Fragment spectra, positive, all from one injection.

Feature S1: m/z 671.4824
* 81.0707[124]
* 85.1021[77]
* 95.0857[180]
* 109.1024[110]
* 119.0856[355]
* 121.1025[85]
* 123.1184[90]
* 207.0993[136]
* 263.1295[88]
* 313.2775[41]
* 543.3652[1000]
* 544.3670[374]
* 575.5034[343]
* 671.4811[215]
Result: Best ion formula, uncertain: C39H68NaO7+. RT 6.3 min.
Peak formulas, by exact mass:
- m/z 81.0707 C6H9+
- m/z 85.1021 C6H13+
- m/z 95.0857 C7H11+
- m/z 119.0856 C9H11+
- m/z 207.0993 C10H16NaO3+
- m/z 543.3652 C31H52NaO6+
- m/z 671.4811 C39H68NaO7+ precursor

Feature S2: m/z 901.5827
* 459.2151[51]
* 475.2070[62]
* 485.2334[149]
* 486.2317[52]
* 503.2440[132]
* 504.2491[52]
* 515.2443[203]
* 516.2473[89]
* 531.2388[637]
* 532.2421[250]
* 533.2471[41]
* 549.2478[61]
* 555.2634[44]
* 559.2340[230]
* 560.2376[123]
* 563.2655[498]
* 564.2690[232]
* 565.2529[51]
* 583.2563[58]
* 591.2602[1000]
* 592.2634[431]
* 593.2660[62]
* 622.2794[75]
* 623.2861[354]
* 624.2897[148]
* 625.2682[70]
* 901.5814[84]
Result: Likely formula C56H76N4O6 ([M+H]+, ion C56H77N4O6+). (p = 0.74). RT 6.3 min.
Chance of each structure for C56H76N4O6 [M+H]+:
- C=CC1=C(C)C2=NC1=CC1=NC(=CC3=C(C)C4=C(O)C(OC)(C(=O)OC)C(=C5NC(=C2)C(C)C5CCC(=O)OCC=C(C)CCCC(C)CCCC(C)CCCC(C)C)C4=N3)C(CC)=C1C, p=0.19
- none of these, p=0.81
Peak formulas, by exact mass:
- m/z 475.2070 C36H27O+
- m/z 531.2388 C33H31N4O3+
- m/z 549.2478 C33H33N4O4+
- m/z 555.2634 C37H35N2O3+
- m/z 559.2340 C34H31N4O4+
- m/z 563.2655 C34H35N4O4+
- m/z 583.2563 C33H35N4O6+
- m/z 591.2602 C35H35N4O5+
- m/z 623.2861 C36H39N4O6+
- m/z 901.5814 C56H77N4O6+ precursor

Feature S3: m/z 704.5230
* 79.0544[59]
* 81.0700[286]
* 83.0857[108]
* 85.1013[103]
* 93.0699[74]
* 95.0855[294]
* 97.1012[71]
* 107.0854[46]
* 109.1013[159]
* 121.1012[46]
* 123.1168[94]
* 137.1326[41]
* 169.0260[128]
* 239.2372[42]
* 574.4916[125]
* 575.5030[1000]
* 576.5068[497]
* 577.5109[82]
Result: Tentatively CCCCCC=CCC=CCCCCCCCC(=O)OC(COC(=O)CCCCCCCCCCCCCCC)COP(=O)(O)OC or a related isomer (C38H71O8P, [M+NH4]+). Likely class: Glycerophospholipids. (p = 0.54). RT 6.3 min.
Chance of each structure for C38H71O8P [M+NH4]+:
- CCCCCC=CCC=CCCCCCCCC(=O)OC(COC(=O)CCCCCCCCCCCCCCC)COP(=O)(O)OC, p=0.54
- CCCCCC=CCC=CCCCCCCCC(=O)OCC(COP(=O)(O)OC)OC(=O)CCCCCCCCCCCCCCC (in silico), p=0.04
- CCCCCC=CCCCCCCCC(=O)OCC(COP(=O)(O)OC)OC(=O)CCCCCCCC=CCCCCCCCCC, p=0.03
- none of these, p=0.39
Peak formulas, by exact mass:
- m/z 79.0544 C6H7+
- m/z 81.0700 C6H9+
- m/z 83.0857 C6H11+
- m/z 85.1013 C6H13+
- m/z 93.0699 C7H9+
- m/z 95.0855 C7H11+
- m/z 97.1012 C7H13+
- m/z 107.0854 C8H11+
- m/z 109.1013 C8H13+
- m/z 121.1012 C9H13+
- m/z 123.1168 C9H15+
- m/z 137.1326 C10H17+
- m/z 169.0260 C4H10O5P+
- m/z 239.2372 C16H31O+
- m/z 575.5030 C37H67O4+

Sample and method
Organism or sample type: Zea mays
Instrument: Q-Exactive
Preparation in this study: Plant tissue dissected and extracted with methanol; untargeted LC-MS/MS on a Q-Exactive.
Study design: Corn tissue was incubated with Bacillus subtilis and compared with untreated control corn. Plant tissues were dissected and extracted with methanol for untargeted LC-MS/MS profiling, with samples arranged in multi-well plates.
This injection: material: corn plant tissue; treatment: untreated control; extract: methanol
Dataset: Corn-Bacillus Interaction V
Tags: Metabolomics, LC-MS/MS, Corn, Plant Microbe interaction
